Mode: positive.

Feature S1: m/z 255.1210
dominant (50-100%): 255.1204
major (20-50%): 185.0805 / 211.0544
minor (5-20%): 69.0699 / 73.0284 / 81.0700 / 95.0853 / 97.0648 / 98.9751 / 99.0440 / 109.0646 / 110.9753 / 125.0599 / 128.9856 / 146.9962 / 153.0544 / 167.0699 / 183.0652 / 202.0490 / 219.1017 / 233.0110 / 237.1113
Precursor loses H2O to 237.1113. By mass alone: 153.0544 C8H9O3+, 125.0599 C7H9O2+, 109.0646 C7H9O+, 99.0440 C5H7O2+, 97.0648 C6H9O+, 95.0853 C7H11+, 81.0700 C6H9+, 73.0284 C3H5O2+, 69.0699 C5H9+. Elutes at 83 s.

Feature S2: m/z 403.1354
dominant (50-100%): 403.1348 [precursor]
minor (5-20%): 139.0382 [C7H7O3+] / 140.0676 / 207.0647 [C11H11O4+]
trace (0-5%): 55.0258 / 69.0333 [C4H5O+] / 102.9704 / 111.1345 / 123.0438 [C7H7O2+] / 135.1609 / 137.0592 [C8H9O2+] / 149.0596 [C9H9O2+] / 167.0695 [C9H11O3+] / 175.0383 [C10H7O3+] / 183.1735 / 185.0800 [C9H13O4+] / 199.9967 / 225.0749 [C11H13O5+] / 248.7996 / 362.8705
Best ion formula, uncertain: C19H24NaO8+. This scan alone may not settle the call. (p = 0.67). Elutes at 84 s.

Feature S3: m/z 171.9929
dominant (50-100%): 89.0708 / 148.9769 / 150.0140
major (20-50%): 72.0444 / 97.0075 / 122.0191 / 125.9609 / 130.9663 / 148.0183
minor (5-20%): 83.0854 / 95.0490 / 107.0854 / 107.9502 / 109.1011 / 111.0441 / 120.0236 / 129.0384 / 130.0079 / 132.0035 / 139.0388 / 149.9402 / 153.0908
Probably not a sample metabolite as such: iron adduct ion, FeC4H8N2O2+. This scan alone may not settle the call. (p = 0.92). Elutes at 86 s.

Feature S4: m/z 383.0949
dominant (50-100%): 383.0930 [precursor]
minor (5-20%): 127.0387 [C6H7O3+] / 221.0778 [C10H14NaO4+] / 365.1568
trace (0-5%): 76.9193 / 85.0282 [C4H5O2+] / 95.0852 [C7H11+] / 99.0439 [C5H7O2+] / 103.0388 [C4H7O3+] / 107.9959 / 140.0680 / 145.0498 [C6H9O4+] / 163.0600 [C6H11O5+] / 220.0699 [C10H13NaO4+•] / 232.2400 / 242.2509 / 252.1361 / 325.1247 / 325.1619
Best ion formula, uncertain: C15H20NaO10+. This scan alone may not settle the call. (p = 0.73). Elutes at 86 s.

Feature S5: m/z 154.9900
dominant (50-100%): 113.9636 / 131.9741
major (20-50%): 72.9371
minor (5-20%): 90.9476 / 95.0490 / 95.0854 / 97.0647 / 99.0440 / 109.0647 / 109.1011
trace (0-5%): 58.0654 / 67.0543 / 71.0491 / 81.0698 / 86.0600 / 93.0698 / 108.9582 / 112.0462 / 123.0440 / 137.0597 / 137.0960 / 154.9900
Reads as inorganic or metal-containing ion. (p = 0.80). Elutes at 88 s.

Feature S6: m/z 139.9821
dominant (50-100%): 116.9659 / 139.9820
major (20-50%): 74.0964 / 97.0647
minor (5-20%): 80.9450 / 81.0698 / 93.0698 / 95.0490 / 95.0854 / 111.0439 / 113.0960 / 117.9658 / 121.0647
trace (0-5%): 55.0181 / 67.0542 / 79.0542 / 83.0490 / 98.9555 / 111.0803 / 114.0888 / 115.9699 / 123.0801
No confident match or formula. Elutes at 88 s.

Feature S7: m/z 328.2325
dominant (50-100%): 89.0596 [C4H9O2+] / 133.0858 [C6H13O3+] / 283.1749 [C12H27O7+ loss of C2H7N]
major (20-50%): 177.1119 [C8H17O4+]
minor (5-20%): 239.1487 [C10H23O6+ loss of C4H11NO] / 264.8724 / 282.8829 / 284.1786 / 328.2311 [precursor]
trace (0-5%): 87.0438 / 103.0389 [C4H7O3+] / 151.0961 / 185.0807 / 195.1221 / 197.0807 / 226.8931 / 254.8880 / 304.8992 / 309.1660
[M+NH4]+ of C14H30O7; best candidate, uncertain: CCOCCOCCOCCOCCOCCOCCO. Class: Organooxygen compounds. (p = 0.61). Elutes at 91 s.
Chance of each structure for C14H30O7 [M+NH4]+: CCOCCOCCOCCOCCOCCOCCO, p=0.61; something else, p=0.39

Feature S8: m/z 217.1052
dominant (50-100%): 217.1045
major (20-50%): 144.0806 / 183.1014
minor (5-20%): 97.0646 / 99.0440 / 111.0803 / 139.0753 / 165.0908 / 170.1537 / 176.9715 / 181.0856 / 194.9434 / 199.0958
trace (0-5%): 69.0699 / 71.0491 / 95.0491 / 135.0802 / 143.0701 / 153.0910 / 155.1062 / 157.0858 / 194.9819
Precursor loses H2O to 199.0958. By mass alone: 165.0908 C10H13O2+, 157.0858 C8H13O3+, 155.1062 C9H15O2+, 153.0910 C9H13O2+, 143.0701 C7H11O3+, 139.0753 C8H11O2+, 111.0803 C7H11O+, 99.0440 C5H7O2+, 97.0646 C6H9O+, 95.0491 C6H7O+, 71.0491 C4H7O+, 69.0699 C5H9+. Elutes at 92 s.

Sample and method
Source given for the study: built environment
Instrument: Q Exactive
Sample metadata: material: wood surface swab; method: C18 positive ESI Q Exactive Plus; setting: teaching building; extract: 50% ethanol; surface location: Table
Title: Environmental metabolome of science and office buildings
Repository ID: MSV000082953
